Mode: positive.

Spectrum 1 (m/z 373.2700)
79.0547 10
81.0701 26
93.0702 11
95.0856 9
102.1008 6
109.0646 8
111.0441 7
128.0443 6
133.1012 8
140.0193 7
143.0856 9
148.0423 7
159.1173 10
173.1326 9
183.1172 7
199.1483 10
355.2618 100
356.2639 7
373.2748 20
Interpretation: Fragments with one fitting formula: 173.1326 C13H17+, 159.1173 C12H15+, 143.0856 C11H11+, 133.1012 C10H13+, 111.0441 C6H7O2+, 109.0646 C7H9O+, 95.0856 C7H11+, 93.0702 C7H9+, 81.0701 C6H9+, 79.0547 C6H7+. Tentative formulas, best first: C22H38NaO3+, score 0.12. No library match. RT 4.9 min.

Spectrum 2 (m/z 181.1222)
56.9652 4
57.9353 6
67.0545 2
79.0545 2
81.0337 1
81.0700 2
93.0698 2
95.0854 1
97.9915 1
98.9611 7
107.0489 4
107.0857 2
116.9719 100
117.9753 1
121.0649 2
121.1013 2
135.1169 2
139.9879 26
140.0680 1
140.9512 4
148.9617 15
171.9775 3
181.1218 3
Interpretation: Best ion formula, uncertain: C11H17O2+. Another ion of the same compound would help confirm this. Some main peaks are unassigned, so the spectrum may be mixed. RT 5.3 min.

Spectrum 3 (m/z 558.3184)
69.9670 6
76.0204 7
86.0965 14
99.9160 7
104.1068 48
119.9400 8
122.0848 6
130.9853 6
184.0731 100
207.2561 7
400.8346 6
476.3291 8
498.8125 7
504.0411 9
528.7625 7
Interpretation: Tentatively the lipid LPC 20:5;O (C28H48NO8P, [M+H]+). (p = 0.64). RT 5.5 min.
Fragment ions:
- 184.0731 C5H15NO4P+
- 104.1068 C5H14NO+
- 86.0965 C5H12N+

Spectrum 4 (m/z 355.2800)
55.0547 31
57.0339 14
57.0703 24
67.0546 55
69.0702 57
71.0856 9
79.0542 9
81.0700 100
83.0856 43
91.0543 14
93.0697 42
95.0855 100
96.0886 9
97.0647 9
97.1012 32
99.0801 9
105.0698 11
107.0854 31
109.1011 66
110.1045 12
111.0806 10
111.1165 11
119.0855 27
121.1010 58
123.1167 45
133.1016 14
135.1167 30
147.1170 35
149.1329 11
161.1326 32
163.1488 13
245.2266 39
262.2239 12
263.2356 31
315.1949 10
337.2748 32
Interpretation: Fragments with one fitting formula: 149.1329 C11H17+, 147.1170 C11H15+, 135.1167 C10H15+, 133.1016 C10H13+, 123.1167 C9H15+, 121.1010 C9H13+, 119.0855 C9H11+, 111.1165 C8H15+, 111.0806 C7H11O+, 109.1011 C8H13+, 107.0854 C8H11+, 105.0698 C8H9+, 99.0801 C6H11O+, 97.1012 C7H13+, 97.0647 C6H9O+, 95.0855 C7H11+, 93.0697 C7H9+, 91.0543 C7H7+, 83.0856 C6H11+, 81.0700 C6H9+, 79.0542 C6H7+, 71.0856 C5H11+, 69.0702 C5H9+, 67.0546 C5H7+, 57.0703 C4H9+, 57.0339 C3H5O+, 55.0547 C4H7+. No confident formula. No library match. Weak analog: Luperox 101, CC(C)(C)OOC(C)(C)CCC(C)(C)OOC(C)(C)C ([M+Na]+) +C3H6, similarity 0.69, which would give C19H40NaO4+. RT 6.1 min.

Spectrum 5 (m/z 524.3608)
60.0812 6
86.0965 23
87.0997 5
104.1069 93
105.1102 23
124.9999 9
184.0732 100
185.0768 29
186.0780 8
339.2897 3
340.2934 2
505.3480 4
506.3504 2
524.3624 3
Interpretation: Best ion formula, uncertain: C26H53NO7P+. The selected precursor is its M+2 isotope peak. (p = 0.63). RT 6.4 min.

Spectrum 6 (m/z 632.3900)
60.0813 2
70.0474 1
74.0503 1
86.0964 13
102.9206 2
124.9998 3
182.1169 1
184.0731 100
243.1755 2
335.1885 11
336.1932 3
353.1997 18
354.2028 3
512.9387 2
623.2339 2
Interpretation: Tentatively the lipid PC 24:3;O (C32H58NO9P, [M+H]+). (p = 0.63). RT 6.8 min.
Fragment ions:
- 335.1885 C22H25NO2+•
- 184.0731 C5H15NO4P+
- 86.0964 C5H12N+

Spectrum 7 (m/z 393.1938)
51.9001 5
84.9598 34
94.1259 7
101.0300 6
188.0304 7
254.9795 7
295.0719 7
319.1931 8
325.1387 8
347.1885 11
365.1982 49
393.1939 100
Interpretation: Neutral losses: CO to 365.1982, CH2O2 to 347.1885, C2H2O3 to 319.1931. No confident formula. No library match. RT 7.5 min.

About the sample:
Organism: Mus musculus
Mass spectrometer: Q Exactive
Preparation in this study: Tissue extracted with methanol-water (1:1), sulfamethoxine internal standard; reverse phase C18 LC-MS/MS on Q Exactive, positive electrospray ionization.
Run details: method: C18 reverse phase, positive ESI, Q Exactive; sex: female; material: kidney; extract: methanol-water (1:1)
Dataset: ABX 3D Mouse Plates 17-21
